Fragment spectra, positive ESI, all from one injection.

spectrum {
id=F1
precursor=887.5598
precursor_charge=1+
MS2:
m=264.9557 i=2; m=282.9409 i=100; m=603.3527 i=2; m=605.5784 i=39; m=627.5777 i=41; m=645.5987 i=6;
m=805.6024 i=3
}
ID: Ion formula probably C45H85NaO13P+. This scan alone may not settle the call. Much of the strong signal is not assigned to this ion. Retention 52.9 min.

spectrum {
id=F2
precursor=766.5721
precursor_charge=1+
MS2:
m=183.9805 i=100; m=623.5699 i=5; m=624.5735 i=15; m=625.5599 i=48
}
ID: Ion formula probably C44H81NO7P+. This scan alone may not settle the call. Retention 52.9 min.
Annotated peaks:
  624.5735: C42H74NO2+ (C2H7O5P lost)

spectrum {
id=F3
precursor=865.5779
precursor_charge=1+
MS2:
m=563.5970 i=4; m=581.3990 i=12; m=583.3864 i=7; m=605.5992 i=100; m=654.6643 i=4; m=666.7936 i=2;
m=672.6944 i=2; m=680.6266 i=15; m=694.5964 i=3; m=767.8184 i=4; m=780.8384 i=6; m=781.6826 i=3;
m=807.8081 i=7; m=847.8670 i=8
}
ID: Ion formula probably C45H86O13P+. This ion alone may not settle the call. Retention 53.0 min.

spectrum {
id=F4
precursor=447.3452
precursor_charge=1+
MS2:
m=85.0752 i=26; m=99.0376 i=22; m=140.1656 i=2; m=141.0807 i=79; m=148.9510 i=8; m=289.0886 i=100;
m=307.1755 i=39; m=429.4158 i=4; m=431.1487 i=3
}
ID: Ion formula probably C28H47O4+. This scan alone may not settle the call. Much of the strong signal is not assigned to this ion. Retention 53.1 min.

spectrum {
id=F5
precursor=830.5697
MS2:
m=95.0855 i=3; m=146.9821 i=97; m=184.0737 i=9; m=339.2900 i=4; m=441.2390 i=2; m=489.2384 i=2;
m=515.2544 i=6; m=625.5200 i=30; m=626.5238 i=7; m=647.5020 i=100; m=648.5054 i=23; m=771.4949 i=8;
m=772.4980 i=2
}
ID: C46H82NNaO8P+; most likely C46H82NO8P as [M+Na]+. No structure assigned. Likely class: Glycerophospholipids. Retention 53.3 min.
Annotated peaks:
  146.9821: C2H5NaO4P+
  339.2900: C21H39O3+
  515.2544: C27H41NaO6P+
  625.5200: C41H69O4+
  771.4949: C43H73NaO8P+ (C3H9N lost)

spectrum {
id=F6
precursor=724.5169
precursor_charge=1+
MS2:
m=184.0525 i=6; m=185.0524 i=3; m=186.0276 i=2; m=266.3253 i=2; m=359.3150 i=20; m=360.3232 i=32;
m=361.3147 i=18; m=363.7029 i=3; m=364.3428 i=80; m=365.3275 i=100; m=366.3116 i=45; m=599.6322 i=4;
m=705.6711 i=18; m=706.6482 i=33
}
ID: Ion formula probably C41H73NO7P+. What was isolated is the M+2 isotope of that ion. Retention 53.4 min.

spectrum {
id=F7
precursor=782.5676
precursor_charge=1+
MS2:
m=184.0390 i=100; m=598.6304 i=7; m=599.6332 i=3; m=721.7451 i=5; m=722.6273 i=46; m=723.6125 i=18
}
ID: Probably PC 36:4, C44H80NO8P, as [M+H]+. Retention 53.4 min.
Annotated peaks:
  184.0390: C11H6NO2+
  598.6304: C42H80N+ (C2HO8P lost)

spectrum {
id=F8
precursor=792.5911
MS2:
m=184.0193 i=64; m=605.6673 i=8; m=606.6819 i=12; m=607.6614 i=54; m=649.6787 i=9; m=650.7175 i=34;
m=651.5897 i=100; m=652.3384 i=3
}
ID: Ion formula probably C46H83NO7P+. This scan alone may not settle the call. Much of the strong signal is not assigned to this ion. Retention 53.4 min.

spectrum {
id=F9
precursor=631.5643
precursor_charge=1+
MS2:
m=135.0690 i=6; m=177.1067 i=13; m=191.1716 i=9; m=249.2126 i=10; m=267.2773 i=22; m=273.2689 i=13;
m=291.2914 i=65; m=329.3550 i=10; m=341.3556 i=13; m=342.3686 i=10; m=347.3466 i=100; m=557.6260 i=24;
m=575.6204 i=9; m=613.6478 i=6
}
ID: Composition C41H75O4+; not identified further. This scan alone may not settle the call. Much of the strong signal is not assigned to this ion. Retention 53.4 min.

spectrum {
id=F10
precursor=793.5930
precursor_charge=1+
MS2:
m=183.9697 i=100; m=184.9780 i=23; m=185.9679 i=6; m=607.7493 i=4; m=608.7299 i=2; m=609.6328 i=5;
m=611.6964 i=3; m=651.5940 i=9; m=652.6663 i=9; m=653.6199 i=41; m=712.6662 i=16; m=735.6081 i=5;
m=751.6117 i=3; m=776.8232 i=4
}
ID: Ion formula probably C46H83NO7P+. What was isolated is the M+1 isotope of that ion. Retention 53.5 min.

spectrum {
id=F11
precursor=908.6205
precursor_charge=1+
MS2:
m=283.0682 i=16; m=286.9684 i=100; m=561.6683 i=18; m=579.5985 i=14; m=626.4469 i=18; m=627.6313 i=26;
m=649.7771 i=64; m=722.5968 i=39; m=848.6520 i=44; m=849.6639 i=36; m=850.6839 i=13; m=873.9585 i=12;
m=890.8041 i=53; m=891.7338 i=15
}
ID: Ion formula probably C47H91NO13P+. Retention 53.5 min.

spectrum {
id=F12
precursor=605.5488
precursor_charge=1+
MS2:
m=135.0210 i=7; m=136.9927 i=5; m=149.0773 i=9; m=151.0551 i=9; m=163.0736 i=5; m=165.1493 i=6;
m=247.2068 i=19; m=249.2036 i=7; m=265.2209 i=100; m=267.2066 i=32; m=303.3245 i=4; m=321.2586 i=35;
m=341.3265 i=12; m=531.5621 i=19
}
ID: Composition C39H73O4+; not identified further. This scan alone may not settle the call. Retention 53.6 min.

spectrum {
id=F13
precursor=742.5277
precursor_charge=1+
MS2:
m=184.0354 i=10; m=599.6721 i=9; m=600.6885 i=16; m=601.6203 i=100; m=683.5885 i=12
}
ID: Ion formula probably C41H75NO8P+. What was isolated is the M+2 isotope of that ion. Retention 53.8 min.

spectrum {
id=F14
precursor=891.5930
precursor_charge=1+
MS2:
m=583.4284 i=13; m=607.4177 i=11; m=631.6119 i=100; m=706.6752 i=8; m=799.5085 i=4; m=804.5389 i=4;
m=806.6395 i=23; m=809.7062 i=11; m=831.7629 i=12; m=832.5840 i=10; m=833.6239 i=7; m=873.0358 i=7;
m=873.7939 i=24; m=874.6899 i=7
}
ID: Ion formula probably C47H88O13P+. This ion alone may not settle the call. Retention 53.8 min.

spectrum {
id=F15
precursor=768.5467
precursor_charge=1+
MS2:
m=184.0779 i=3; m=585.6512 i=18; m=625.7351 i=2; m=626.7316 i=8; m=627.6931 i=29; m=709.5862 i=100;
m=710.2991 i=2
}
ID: Ion formula probably C41H80NNaO8P+. This scan alone may not settle the call. Retention 53.9 min.

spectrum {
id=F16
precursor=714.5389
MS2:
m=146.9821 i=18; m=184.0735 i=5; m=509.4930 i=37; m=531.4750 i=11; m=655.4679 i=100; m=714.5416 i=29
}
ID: Probably PC O-30:0, C38H78NO7P, as [M+Na]+. Retention 54.1 min.
Annotated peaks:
  146.9821: C2H5NaO4P+
  509.4930: C33H65O3+
  531.4750: C33H64NaO3+ (C5H14NO4P lost)
  655.4679: C35H69NaO7P+ (C3H9N lost)
  714.5416: precursor

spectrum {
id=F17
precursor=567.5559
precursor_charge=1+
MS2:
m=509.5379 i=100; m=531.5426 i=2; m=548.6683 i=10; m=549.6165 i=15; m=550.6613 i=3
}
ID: Reads as inorganic or metal-containing ion. This scan alone may not settle the call. Retention 54.3 min.

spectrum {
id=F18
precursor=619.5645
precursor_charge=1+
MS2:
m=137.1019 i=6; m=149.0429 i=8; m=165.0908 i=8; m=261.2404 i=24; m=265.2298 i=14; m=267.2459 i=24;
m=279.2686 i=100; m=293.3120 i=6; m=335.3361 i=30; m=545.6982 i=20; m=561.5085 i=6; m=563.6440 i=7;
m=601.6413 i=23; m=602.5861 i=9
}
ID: Ion formula probably C40H75O4+. Retention 54.4 min.

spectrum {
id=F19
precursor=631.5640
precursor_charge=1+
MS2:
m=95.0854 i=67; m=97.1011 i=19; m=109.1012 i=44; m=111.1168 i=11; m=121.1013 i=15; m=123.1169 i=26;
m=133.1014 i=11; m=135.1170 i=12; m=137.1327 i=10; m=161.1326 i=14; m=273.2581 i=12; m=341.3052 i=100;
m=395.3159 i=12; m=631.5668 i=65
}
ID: C41H75O4+; most likely C41H76O5 as [M+H-H2O]+. No structure assigned. Likely class: Glycerolipids. Retention 54.5 min.
Annotated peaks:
  95.0854: C7H11+
  97.1011: C7H13+
  109.1012: C8H13+
  111.1168: C8H15+
  121.1013: C9H13+
  123.1169: C9H15+
  133.1014: C10H13+
  135.1170: C10H15+
  137.1327: C10H17+
  161.1326: C12H17+
  273.2581: C20H33+
  341.3052: C21H41O3+
  395.3159: C24H43O4+
  631.5668: precursor

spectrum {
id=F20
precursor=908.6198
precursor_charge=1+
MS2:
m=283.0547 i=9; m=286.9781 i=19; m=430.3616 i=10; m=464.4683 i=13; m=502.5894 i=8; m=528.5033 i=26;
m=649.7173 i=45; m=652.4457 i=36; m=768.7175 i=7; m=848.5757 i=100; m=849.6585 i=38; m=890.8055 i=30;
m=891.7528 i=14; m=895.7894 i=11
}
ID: A weak lead: PI 38:2, C47H87O13P, [M+NH4]+. Retention 54.5 min.

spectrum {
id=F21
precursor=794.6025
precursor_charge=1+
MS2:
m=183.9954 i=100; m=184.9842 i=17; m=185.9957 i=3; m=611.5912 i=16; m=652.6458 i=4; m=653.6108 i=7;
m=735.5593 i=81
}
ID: Probably PC O-38:5, C46H84NO7P, as [M+H]+. This scan alone may not settle the call. Retention 54.6 min.
Annotated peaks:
  184.9842: C3H6O7P+
  735.5593: C43H78NO6P+•

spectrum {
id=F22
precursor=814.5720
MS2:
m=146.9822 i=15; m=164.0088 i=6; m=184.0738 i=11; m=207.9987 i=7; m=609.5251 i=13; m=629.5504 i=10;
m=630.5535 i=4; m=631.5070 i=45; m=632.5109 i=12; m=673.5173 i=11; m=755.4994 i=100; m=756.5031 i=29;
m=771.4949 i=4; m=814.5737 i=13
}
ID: Probably PC O-38:6, C46H82NO7P, as [M+Na]+. Retention 54.6 min.
Annotated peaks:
  146.9822: C2H5NaO4P+
  164.0088: C2H8NNaO4P+
  207.9987: C3H8NNaO6P+
  609.5251: C41H69O3+
  755.4994: C43H73NaO7P+ (C3H9N lost)
  814.5737: precursor

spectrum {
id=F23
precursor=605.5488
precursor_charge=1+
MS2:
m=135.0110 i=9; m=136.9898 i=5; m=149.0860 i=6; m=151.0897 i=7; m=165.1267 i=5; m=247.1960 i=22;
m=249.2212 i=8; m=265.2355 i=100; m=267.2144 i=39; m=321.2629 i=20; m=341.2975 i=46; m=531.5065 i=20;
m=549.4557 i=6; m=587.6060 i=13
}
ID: Composition C39H73O4+; not identified further. This scan alone may not settle the call. Retention 54.7 min.

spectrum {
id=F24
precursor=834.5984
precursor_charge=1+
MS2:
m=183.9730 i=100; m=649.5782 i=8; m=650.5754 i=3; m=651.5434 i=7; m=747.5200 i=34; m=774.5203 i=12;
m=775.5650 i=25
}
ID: Ion formula probably C48H85NO8P+. This scan alone may not settle the call. Much of the strong signal is not assigned to this ion. Retention 54.7 min.

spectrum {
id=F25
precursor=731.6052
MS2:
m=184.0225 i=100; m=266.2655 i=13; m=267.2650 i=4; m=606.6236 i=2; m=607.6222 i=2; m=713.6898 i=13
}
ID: Composition C41H84N2O6P+; not identified further. This scan alone may not settle the call. Retention 54.7 min.

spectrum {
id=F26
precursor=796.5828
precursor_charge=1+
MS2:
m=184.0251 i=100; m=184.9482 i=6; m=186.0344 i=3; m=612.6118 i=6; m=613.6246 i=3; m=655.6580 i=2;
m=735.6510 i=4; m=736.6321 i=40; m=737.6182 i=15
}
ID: Ion formula probably C45H83NO8P+. Retention 54.7 min.
Annotated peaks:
  184.0251: C7H6NO5+
  184.9482: C2H2O8P+

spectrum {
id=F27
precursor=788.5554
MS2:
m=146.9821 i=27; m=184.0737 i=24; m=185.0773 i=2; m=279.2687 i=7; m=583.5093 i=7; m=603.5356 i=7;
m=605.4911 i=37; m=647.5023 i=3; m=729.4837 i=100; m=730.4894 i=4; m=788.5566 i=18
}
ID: Probably PC O-36:5, C44H80NO7P, as [M+Na]+. Retention 54.8 min.
Annotated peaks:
  146.9821: C2H5NaO4P+
  279.2687: C19H35O+
  583.5093: C39H67O3+
  603.5356: C39H71O4+ (C5H9NNaO3P lost)
  729.4837: C41H71NaO7P+ (C3H9N lost)
  788.5566: precursor

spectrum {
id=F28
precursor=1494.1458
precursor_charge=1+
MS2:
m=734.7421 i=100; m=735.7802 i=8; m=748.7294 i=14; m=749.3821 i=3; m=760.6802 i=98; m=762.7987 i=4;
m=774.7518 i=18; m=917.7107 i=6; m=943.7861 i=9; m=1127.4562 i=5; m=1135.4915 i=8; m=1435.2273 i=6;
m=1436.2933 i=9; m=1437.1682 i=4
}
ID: Ion formula probably C80H164N2NaO16P2+. This ion alone may not settle the call. Much of the strong signal is not assigned to this ion. Retention 55.1 min.

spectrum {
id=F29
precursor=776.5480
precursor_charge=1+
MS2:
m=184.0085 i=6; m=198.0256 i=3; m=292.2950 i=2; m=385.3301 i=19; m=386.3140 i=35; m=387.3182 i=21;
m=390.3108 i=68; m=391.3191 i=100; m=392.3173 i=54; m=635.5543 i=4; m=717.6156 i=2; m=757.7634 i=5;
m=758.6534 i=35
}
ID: Ion formula probably C45H77NO7P+. What was isolated is the M+2 isotope of that ion. Retention 55.2 min.

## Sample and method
Species: Homo sapiens
Mass spectrometer: LTQ Orbitrap Velos
Study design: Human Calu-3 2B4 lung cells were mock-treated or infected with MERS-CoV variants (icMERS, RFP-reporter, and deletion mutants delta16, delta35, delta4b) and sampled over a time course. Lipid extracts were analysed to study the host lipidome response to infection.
Method: lipidomics, positive mode
Treatment: MERS-CoV delta16 mutant infection
Time: 12 hours
Material: Calu-3 2B4 cells
Project: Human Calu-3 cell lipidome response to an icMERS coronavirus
